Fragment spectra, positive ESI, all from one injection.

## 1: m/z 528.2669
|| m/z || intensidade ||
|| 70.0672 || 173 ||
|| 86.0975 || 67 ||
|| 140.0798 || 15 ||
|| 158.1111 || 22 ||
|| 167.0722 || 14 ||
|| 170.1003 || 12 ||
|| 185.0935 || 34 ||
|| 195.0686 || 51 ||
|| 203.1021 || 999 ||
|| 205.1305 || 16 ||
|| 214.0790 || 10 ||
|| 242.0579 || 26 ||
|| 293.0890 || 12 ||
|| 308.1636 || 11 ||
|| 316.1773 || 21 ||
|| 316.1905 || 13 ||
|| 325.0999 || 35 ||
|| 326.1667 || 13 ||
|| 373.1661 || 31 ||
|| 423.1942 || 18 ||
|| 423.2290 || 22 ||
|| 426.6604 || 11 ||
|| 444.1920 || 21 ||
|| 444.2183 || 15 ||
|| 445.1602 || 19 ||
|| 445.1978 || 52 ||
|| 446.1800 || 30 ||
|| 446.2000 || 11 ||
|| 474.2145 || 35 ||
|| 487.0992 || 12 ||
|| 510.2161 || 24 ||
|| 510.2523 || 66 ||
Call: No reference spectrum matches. Ranked ion formulas (unconfirmed): C26H39N3NaO7+ 0.12. Fragments with one fitting formula: 86.0975 C5H12N+. Elutes at 8.0 min.

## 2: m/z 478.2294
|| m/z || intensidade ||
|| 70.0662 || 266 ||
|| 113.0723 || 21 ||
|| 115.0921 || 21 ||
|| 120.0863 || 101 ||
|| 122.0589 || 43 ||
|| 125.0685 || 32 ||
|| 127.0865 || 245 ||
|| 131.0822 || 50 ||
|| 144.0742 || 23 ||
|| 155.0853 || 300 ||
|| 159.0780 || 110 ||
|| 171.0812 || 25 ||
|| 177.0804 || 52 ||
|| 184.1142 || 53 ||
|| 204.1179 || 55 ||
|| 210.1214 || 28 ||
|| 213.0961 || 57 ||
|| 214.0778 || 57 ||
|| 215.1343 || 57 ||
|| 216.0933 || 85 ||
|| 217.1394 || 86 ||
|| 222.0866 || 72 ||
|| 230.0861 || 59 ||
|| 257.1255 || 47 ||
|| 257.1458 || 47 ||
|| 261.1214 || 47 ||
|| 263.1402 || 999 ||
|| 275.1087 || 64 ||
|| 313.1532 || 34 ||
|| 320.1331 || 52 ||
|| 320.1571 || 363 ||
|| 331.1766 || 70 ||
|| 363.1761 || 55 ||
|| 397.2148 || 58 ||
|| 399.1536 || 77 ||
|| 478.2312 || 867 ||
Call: Tentative composition C22H32N5O7+. Estimated probability 0.57. Elutes at 8.1 min.
Peak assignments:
- 478.2312 C22H32N5O7+ precursor
- 399.1536 C21H23N2O6+ (loss of CH9N3O)
- 320.1571 C11H22N5O6+
- 275.1087 C19H15O2+
- 263.1402 C14H19N2O3+
- 257.1458 C7H21N4O6+
- 257.1255 C10H17N4O4+
- 222.0866 C10H12N3O3+
- 213.0961 C7H17O7+
- 159.0780 C9H9N3+•
- 155.0853 C12H11+
- 131.0822 C5H11N2O2+
- 127.0865 C6H11N2O+
- 70.0662 C4H8N+

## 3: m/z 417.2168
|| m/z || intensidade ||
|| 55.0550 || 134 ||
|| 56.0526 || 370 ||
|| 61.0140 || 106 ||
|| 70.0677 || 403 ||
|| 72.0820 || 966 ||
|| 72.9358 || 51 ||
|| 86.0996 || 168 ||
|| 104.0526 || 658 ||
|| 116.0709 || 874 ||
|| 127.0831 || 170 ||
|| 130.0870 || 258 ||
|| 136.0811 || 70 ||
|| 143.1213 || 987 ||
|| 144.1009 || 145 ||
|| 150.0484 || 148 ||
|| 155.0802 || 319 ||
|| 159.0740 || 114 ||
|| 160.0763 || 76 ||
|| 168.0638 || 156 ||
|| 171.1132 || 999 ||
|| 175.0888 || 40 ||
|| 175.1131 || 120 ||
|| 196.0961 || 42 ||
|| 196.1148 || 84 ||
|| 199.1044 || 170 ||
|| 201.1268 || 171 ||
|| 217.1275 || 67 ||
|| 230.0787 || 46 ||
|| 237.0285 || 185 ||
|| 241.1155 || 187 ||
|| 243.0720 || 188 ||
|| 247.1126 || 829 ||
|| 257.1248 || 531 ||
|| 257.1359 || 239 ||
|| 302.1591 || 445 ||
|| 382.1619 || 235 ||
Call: Tentative composition C18H33N4O5S+. Estimated probability 0.57. Elutes at 8.0 min.
Peak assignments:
- 302.1591 C12H22N4O5+•
- 257.1248 C10H17N4O4+
- 247.1126 C10H19N2O3S+
- 243.0720 C8H11N4O5+
- 237.0285 C5H9N4O5S+
- 230.0787 C8H12N3O5+
- 201.1268 C14H17O+
- 199.1044 C4H15N4O5+
- 196.1148 C11H18NS+
- 196.0961 C10H14NO3+
- 175.1131 C12H15O+
- 171.1132 C8H15N2O2+
- 168.0638 C6H8N4O2+•
- 160.0763 C10H10NO+
- 130.0870 C6H12NO2+
- 116.0709 C5H10NO2+
- 104.0526 C4H10NS+
- 55.0550 C4H7+

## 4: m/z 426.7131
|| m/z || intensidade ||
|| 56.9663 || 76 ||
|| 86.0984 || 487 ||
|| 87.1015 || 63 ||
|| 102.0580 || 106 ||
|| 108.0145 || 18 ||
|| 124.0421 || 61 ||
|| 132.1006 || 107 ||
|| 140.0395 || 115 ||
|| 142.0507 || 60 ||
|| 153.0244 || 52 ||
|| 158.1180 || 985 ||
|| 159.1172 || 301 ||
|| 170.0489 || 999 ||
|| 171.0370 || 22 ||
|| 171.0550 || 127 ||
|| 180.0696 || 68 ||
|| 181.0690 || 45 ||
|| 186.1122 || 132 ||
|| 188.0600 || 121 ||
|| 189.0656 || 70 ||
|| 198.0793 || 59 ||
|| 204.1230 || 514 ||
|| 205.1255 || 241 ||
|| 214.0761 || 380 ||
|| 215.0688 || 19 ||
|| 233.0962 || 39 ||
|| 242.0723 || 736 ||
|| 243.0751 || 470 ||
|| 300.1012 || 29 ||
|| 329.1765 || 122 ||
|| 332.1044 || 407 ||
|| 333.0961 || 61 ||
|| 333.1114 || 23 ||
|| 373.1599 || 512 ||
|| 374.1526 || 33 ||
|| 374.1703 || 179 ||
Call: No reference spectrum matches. No formula scored well. Fragments with one fitting formula: 159.1172 C12H15+, 142.0507 C6H8NO3+. Elutes at 8.1 min.

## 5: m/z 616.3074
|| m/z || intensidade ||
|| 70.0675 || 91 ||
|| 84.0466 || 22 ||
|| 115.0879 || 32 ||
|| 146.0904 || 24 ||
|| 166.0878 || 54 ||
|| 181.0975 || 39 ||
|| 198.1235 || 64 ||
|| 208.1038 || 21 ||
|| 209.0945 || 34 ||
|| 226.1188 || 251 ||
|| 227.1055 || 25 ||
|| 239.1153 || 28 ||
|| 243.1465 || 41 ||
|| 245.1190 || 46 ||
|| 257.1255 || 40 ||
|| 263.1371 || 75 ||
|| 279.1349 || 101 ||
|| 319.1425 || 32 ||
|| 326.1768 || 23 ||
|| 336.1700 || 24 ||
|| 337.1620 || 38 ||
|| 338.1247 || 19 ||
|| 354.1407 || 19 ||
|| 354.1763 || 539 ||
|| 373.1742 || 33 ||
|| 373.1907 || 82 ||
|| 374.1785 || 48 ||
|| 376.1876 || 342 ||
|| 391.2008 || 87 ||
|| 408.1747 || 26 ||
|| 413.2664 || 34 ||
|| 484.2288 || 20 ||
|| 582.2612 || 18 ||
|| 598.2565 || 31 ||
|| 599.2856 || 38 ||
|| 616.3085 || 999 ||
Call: Tentatively NC(=O)CCC(NC(=O)C1CCCN1)C(=O)NC(CCC(N)=O)C(=O)N1CCCC1C(=O)NC(Cc1ccccc1)C(=O)O or a related isomer (C29H41N7O8, [M+H]+). Likely class: Polypeptides. Estimated probability 0.52. Elutes at 8.1 min.
Peak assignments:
- 616.3085 C29H42N7O8+ precursor
- 599.2856 C29H39N6O8+ (loss of NH3)
- 408.1747 C19H26N3O7+
- 391.2008 C24H27N2O3+
- 373.1907 C24H25N2O2+
- 354.1763 C15H24N5O5+
- 336.1700 C20H22N3O2+
- 257.1255 C10H17N4O4+
- 226.1188 C10H16N3O3+
- 198.1235 C9H16N3O2+
- 181.0975 C9H13N2O2+
Candidates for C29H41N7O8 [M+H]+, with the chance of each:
- NC(=O)CCC(NC(=O)C1CCCN1)C(=O)NC(CCC(N)=O)C(=O)N1CCCC1C(=O)NC(Cc1ccccc1)C(=O)O: 0.33
- something else: 0.67

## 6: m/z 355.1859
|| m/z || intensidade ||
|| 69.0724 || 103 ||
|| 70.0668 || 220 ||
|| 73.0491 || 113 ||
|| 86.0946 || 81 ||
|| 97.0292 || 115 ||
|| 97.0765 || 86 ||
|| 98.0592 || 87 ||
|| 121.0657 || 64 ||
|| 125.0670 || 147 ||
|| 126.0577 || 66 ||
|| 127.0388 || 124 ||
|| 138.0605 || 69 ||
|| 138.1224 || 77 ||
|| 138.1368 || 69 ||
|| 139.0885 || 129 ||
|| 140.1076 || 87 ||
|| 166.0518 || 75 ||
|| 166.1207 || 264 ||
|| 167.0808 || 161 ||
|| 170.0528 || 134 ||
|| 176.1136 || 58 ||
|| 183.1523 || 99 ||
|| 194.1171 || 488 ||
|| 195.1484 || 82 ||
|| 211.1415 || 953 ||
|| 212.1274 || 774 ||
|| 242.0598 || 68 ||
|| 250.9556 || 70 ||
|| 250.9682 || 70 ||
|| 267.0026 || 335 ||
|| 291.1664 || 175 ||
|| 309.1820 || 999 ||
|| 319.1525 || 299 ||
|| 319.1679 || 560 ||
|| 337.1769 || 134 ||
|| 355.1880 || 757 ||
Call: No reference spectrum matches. No formula scored well. Mass differences fit H2O to 337.1769, CH2O2 to 309.1820. Fragments with one fitting formula: 140.1076 C8H14NO+, 121.0657 C8H9O+, 97.0765 C5H9N2+, 97.0292 C5H5O2+. Elutes at 8.0 min.

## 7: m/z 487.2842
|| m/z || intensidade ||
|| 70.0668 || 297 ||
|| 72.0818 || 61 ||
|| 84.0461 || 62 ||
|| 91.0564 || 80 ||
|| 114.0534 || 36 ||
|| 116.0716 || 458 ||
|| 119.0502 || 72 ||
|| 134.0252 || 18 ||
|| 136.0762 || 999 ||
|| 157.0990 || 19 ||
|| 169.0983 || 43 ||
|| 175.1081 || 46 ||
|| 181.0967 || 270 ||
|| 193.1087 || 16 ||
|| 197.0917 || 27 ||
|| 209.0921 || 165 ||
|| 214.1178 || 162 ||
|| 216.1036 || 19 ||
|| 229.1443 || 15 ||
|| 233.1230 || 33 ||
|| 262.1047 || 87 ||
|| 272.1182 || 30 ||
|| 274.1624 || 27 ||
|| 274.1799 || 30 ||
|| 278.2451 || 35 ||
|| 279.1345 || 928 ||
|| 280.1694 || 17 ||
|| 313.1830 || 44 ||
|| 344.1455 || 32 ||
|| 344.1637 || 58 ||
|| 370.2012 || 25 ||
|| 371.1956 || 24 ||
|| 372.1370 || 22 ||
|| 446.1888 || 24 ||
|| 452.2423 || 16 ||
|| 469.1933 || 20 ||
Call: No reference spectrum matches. No formula scored well. Fragments with one fitting formula: 116.0716 C5H10NO2+, 72.0818 C4H10N+. Elutes at 8.0 min.

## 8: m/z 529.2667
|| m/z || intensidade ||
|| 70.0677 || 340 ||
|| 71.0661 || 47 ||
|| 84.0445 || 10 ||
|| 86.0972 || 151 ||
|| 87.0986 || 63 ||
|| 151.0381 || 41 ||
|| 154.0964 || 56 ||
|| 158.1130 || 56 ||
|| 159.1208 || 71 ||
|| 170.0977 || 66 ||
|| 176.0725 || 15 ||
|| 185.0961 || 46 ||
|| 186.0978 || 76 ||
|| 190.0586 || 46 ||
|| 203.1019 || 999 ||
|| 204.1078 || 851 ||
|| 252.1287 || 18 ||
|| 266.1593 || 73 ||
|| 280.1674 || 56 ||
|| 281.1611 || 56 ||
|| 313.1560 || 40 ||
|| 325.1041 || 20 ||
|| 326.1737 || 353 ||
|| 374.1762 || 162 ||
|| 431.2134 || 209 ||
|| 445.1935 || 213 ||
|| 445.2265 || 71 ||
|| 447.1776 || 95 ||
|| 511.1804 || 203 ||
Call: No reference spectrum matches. No formula scored well. Fragments with one fitting formula: 170.0977 C12H12N+, 86.0972 C5H12N+. Commonly read as 86.0972 (leucine or isoleucine immonium), though other structures fit. Elutes at 8.0 min.

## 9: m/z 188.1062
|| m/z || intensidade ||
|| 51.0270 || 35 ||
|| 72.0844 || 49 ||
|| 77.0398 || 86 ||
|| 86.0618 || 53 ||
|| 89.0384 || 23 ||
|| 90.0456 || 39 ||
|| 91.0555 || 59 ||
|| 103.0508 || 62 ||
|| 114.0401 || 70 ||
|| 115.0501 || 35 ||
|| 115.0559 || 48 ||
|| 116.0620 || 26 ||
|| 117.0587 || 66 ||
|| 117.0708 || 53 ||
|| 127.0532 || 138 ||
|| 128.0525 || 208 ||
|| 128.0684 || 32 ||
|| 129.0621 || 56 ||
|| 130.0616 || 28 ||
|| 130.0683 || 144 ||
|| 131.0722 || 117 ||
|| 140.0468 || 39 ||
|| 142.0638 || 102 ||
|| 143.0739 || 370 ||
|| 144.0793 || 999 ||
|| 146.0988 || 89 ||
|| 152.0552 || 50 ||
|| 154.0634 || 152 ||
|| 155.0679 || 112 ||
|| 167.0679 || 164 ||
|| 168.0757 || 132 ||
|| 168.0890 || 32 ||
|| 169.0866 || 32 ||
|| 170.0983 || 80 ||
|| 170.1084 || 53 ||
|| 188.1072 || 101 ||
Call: Tentative composition C12H14NO+. The call may need more than this one scan. Elutes at 8.0 min.

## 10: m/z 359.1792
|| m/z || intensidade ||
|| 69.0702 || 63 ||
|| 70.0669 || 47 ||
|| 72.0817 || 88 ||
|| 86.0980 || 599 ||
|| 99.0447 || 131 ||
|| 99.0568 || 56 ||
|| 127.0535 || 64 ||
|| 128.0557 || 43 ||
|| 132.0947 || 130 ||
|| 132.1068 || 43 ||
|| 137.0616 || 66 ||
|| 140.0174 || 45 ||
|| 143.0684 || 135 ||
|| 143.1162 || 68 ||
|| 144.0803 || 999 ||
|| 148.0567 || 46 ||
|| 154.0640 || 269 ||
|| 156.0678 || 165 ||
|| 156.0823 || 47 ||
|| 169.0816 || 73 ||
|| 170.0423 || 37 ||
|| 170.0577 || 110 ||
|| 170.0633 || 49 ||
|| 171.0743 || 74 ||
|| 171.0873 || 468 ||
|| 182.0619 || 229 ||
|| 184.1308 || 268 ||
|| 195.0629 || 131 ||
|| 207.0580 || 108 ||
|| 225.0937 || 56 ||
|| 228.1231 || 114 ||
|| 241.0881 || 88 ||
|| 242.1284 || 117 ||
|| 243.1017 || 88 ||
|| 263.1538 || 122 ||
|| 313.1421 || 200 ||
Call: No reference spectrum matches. No formula scored well. Fragments with one fitting formula: 99.0447 C5H7O2+, 72.0817 C4H10N+, 69.0702 C5H9+. Elutes at 8.1 min.

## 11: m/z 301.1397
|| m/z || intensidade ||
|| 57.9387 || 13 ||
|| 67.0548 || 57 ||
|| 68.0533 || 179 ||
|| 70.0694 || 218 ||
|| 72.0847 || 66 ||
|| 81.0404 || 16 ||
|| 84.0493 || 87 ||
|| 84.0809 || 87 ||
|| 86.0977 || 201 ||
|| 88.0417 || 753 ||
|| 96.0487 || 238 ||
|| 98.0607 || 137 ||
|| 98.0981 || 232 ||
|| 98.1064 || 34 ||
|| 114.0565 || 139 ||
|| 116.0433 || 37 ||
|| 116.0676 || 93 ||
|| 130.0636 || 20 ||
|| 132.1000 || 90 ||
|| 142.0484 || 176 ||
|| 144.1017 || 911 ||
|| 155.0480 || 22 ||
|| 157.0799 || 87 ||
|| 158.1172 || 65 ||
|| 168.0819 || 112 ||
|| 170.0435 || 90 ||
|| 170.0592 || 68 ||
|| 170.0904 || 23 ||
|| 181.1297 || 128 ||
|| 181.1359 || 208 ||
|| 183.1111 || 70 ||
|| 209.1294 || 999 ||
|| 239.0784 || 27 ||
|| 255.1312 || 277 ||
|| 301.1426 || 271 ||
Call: The ion is C13H21N2O6+. A better scan would help confirm this. Elutes at 8.1 min.

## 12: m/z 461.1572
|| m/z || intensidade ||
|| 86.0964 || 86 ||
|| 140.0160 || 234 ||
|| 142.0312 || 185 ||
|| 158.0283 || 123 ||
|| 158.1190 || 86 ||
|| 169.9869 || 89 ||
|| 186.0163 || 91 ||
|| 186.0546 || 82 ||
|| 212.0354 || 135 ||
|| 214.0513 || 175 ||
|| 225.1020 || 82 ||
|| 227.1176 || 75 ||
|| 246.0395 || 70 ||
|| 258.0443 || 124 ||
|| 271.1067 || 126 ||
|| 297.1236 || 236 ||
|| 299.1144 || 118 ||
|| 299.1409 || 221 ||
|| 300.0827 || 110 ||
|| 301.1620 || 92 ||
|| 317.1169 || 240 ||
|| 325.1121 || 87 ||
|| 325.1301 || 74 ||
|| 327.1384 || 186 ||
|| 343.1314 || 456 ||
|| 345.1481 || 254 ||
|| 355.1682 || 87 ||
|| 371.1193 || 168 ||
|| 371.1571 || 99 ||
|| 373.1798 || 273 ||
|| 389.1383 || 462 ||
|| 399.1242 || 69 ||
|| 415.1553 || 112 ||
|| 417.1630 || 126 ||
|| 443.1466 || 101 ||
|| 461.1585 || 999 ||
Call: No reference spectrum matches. Ranked ion formulas (unconfirmed): C19H29N2O9S+ 0.31. Mass differences fit H2O to 443.1466. Fragments with one fitting formula: 86.0964 C5H12N+. Commonly read as 86.0964 (leucine or isoleucine immonium), though other structures fit. Elutes at 8.1 min.

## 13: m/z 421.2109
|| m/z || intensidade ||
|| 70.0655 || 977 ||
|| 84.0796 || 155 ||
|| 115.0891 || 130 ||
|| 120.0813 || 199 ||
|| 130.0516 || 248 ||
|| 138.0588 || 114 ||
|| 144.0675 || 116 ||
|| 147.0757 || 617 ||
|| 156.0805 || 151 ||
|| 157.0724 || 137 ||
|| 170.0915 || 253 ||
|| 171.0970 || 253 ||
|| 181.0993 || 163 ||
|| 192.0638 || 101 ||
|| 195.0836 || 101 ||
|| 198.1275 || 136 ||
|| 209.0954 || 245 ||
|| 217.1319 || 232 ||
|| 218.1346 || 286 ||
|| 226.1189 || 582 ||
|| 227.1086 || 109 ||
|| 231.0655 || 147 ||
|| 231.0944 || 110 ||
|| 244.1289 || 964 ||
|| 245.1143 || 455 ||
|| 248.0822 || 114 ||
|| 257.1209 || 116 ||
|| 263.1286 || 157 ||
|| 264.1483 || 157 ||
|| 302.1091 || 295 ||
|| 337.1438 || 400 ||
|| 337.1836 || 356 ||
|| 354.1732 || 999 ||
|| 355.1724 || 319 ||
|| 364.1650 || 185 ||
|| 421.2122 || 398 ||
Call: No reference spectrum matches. No formula scored well. Fragments with one fitting formula: 156.0805 C11H10N+, 147.0757 C5H11N2O3+, 120.0813 C8H10N+, 84.0796 C5H10N+, 70.0655 C4H8N+. Commonly read as 120.0813 (phenylalanine immonium), 84.0796 (lysine or pipecolate immonium), 70.0655 (proline immonium), though other structures fit. Elutes at 8.1 min.

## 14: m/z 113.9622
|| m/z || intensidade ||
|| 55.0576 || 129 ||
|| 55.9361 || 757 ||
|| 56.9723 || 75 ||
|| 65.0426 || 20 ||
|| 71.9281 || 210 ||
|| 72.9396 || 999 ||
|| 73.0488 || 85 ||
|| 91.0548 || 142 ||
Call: Likely inorganic or metal-containing ion. Estimated probability 0.80. Elutes at 8.1 min.

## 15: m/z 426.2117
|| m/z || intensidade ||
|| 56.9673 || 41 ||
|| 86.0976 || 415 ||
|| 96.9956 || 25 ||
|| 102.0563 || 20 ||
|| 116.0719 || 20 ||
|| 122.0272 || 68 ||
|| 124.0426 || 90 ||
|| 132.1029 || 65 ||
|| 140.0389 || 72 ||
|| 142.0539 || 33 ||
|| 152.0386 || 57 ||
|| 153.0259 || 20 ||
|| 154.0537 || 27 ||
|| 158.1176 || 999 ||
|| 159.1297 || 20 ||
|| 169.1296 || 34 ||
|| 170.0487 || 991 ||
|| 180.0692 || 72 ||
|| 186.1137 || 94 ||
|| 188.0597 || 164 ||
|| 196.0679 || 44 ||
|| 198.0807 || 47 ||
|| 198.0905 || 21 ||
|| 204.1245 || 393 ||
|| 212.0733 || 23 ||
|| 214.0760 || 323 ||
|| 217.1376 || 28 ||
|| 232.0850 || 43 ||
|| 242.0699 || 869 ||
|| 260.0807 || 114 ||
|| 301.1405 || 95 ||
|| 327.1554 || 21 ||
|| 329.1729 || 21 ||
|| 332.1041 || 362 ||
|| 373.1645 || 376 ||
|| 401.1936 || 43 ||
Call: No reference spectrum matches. No formula scored well. Fragments with one fitting formula: 132.1029 C6H14NO2+, 86.0976 C5H12N+. Commonly read as 86.0976 (leucine or isoleucine immonium), though other structures fit. Elutes at 8.1 min.

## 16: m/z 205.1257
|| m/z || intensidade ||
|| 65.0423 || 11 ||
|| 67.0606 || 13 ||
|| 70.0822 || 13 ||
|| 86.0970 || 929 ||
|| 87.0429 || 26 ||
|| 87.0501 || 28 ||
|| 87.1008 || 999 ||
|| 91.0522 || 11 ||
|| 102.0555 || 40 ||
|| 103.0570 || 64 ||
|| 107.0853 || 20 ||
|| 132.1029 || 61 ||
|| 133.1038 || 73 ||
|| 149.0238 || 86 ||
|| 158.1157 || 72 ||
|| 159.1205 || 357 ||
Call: The ion is C9H18NO4+. What was isolated is the M+1 isotope of that ion. Elutes at 8.0 min.

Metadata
Source given for the study: vinegar
Instrument: Agilent 5977B,  TripleTOF5600
Material: commercial vinegar
Project: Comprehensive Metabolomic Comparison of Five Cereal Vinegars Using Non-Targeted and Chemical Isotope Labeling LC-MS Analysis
Tags: GC-MS, LC-MS
